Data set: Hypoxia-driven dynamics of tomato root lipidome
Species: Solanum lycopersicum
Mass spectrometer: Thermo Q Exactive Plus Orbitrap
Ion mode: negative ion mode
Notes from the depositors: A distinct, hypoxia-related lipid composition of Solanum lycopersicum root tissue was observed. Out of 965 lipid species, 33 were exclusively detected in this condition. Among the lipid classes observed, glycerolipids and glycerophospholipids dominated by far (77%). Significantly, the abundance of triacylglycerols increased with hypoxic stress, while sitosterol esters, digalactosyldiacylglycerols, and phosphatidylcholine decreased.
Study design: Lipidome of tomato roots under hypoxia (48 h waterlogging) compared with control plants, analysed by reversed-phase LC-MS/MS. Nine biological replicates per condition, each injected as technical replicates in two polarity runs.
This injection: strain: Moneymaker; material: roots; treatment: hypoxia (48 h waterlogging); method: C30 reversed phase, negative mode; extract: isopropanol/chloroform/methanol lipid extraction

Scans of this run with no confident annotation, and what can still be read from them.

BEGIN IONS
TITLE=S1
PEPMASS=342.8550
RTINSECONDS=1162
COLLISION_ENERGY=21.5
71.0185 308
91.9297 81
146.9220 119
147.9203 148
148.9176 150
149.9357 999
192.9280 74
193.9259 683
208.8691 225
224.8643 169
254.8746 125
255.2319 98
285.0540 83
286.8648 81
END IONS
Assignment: Reads as inorganic or metal-containing ion. (p = 0.80)

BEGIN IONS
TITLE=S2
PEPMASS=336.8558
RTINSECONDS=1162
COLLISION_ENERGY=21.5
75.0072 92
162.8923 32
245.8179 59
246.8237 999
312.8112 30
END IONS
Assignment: Reads as inorganic or metal-containing ion. (p = 0.80)

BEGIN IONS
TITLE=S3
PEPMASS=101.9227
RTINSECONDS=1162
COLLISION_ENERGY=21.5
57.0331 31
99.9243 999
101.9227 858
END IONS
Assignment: Reads as inorganic or metal-containing ion. A better scan would help confirm this. (p = 0.78) The spectrum may be mixed.

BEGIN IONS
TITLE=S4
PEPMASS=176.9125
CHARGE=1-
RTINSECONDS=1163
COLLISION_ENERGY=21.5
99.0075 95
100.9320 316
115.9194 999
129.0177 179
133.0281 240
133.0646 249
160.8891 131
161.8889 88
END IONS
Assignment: Reads as inorganic or metal-containing ion. (p = 0.80)

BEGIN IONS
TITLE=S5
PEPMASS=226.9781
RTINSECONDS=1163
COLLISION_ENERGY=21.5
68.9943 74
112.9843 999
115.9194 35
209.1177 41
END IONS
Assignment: Reads as inorganic or metal-containing ion. A better scan would help confirm this. (p = 0.78)

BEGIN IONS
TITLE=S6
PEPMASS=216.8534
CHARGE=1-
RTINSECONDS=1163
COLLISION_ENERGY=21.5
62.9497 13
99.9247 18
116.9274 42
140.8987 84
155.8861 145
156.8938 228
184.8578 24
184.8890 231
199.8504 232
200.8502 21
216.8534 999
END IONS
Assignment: Reads as inorganic or metal-containing ion. (p = 0.80)

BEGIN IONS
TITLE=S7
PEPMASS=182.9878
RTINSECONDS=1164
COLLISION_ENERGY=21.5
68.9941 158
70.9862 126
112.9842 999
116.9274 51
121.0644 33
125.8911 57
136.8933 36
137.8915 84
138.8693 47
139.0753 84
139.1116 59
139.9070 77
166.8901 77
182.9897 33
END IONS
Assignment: Reads as inorganic or metal-containing ion. (p = 0.80)

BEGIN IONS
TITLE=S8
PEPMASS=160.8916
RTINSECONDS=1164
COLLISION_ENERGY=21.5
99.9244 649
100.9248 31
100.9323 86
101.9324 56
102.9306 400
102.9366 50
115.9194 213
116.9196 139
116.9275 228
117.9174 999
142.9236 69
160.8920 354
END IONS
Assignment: Reads as inorganic or metal-containing ion. (p = 0.80) The spectrum may be mixed.

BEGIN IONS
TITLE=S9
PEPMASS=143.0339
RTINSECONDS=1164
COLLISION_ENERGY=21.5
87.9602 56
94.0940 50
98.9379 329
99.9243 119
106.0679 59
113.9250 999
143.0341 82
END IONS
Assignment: Reads as inorganic or metal-containing ion. (p = 0.80) The spectrum may be mixed.

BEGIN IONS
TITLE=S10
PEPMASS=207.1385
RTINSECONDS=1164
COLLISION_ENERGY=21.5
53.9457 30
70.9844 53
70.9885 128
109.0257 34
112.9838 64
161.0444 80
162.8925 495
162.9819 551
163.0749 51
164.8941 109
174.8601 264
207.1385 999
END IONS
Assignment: Reads as inorganic or metal-containing ion. (p = 0.80) The spectrum may be mixed.

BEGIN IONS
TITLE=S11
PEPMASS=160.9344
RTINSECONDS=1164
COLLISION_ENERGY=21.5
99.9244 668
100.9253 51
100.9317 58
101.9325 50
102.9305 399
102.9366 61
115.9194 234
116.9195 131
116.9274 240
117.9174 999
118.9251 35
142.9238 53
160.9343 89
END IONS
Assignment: Reads as inorganic or metal-containing ion. (p = 0.80) The spectrum may be mixed.

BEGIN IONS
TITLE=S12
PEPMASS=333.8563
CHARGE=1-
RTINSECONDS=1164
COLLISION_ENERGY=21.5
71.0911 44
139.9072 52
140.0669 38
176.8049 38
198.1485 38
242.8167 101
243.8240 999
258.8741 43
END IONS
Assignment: Reads as inorganic or metal-containing ion. A better scan would help confirm this. (p = 0.78)

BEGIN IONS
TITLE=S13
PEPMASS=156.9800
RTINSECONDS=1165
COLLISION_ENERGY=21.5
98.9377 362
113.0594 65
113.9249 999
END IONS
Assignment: Reads as inorganic or metal-containing ion. (p = 0.80)

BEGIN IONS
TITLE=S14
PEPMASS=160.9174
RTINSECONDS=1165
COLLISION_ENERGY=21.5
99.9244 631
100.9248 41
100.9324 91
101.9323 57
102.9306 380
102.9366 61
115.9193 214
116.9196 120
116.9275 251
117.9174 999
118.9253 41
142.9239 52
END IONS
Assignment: Reads as inorganic or metal-containing ion. (p = 0.80) The spectrum may be mixed.

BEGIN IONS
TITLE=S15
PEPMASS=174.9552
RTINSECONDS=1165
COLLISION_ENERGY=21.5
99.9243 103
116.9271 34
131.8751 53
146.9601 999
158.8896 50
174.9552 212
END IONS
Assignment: Reads as inorganic or metal-containing ion. (p = 0.80)
